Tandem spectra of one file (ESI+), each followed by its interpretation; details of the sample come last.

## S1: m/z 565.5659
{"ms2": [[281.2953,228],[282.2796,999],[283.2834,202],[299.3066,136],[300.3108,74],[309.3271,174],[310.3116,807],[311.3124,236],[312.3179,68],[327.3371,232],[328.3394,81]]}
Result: [M+H]+ of C36H72N2O2; probably N-[2-(hexadecanoylamino)ethyl]octadecanamide, CCCCCCCCCCCCCCCCCC(=O)NCCNC(=O)CCCCCCCCCCCCCCC or a near isomer. Confidence 0.72. RT 618 s.
Chance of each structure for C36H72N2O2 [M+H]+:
- N-[2-(hexadecanoylamino)ethyl]octadecanamide, CCCCCCCCCCCCCCCCCC(=O)NCCNC(=O)CCCCCCCCCCCCCCC (0.72)
- none of these (0.28)
Fragment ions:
- m/z 327.3371 C20H43N2O+
- m/z 310.3116 C20H40NO+
- m/z 309.3271 C20H41N2+
- m/z 299.3066 C18H39N2O+
- m/z 282.2796 C18H36NO+
- m/z 281.2953 C18H37N2+

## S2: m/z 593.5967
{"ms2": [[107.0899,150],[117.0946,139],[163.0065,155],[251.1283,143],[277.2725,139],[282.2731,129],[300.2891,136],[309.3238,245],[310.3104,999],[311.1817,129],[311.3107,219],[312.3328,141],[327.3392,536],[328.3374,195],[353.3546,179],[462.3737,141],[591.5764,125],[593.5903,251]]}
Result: Tentative composition C38H77N2O2+. RT 607 s.

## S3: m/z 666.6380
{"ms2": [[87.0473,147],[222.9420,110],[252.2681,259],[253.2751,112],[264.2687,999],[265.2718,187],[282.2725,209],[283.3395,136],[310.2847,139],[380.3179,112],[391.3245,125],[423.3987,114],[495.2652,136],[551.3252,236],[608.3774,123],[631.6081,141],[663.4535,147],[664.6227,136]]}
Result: A weak lead: Cer 42:1;O3, C42H83NO4, [M+H]+. Much of the strong signal is not assigned to this ion. RT 610 s.

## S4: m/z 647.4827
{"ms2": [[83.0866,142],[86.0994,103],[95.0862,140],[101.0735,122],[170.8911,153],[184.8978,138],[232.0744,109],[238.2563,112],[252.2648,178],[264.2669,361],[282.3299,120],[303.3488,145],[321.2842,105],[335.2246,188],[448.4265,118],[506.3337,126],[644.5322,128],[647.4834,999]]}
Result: Fragments with one fitting formula: 95.0862 C7H11+, 83.0866 C6H11+. No formula scored well. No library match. RT 633 s.

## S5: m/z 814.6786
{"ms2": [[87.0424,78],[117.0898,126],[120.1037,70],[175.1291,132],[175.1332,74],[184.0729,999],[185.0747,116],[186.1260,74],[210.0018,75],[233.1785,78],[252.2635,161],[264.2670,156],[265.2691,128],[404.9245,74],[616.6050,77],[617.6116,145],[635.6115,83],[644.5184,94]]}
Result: Likely the lipid SM 41:3;O2 (C46H89N2O6P, [M+NH4]+). Confidence 0.74. RT 606 s.
Fragment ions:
- m/z 644.5184 C35H71N3O5P+
- m/z 616.6050 C41H78NO2+
- m/z 264.2670 C18H34N+
- m/z 175.1332 C9H19O3+

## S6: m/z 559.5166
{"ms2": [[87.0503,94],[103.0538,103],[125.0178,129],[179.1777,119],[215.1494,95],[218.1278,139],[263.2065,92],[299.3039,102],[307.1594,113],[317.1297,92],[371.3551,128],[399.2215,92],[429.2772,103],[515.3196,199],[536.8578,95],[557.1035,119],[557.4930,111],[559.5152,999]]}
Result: Tentative composition C34H68N2NaO2+. Another ion of the same compound would help confirm this. RT 625 s.

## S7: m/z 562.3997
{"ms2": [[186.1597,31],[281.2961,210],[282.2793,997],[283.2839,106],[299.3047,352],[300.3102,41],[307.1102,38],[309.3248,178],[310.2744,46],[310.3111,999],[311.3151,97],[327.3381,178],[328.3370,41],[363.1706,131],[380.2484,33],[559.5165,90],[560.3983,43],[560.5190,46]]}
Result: Tentative composition C33H57NO4P+. Confidence 0.52. RT 623 s.
Chance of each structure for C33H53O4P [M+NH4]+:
- bis(2,4-ditert-butylphenyl) pentyl phosphate, CCCCCOP(=O)(Oc1ccc(C(C)(C)C)cc1C(C)(C)C)Oc1ccc(C(C)(C)C)cc1C(C)(C)C (0.12)
- none of these (0.88)
Fragment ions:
- m/z 363.1706 C20H28O4P+
- m/z 310.3111 C20H40NO+
- m/z 282.2793 C18H36NO+

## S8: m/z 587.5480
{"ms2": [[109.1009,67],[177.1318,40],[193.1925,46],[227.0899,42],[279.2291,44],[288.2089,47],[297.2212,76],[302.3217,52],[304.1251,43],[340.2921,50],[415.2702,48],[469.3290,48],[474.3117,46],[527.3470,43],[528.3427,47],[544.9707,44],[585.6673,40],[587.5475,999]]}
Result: Composition C36H72N2NaO2+; not identified further. Another ion of the same compound would help confirm this. RT 622 s.

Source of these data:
Source given for the study: Homo sapiens
Instrument: maXis
Preparation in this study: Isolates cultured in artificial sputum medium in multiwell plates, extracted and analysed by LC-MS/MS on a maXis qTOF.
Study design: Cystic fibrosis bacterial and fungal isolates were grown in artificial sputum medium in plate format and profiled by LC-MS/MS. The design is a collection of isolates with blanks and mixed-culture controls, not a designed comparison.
Material: culture
Medium: artificial sputum medium
Data set: CF Strains ASM Media
MassIVE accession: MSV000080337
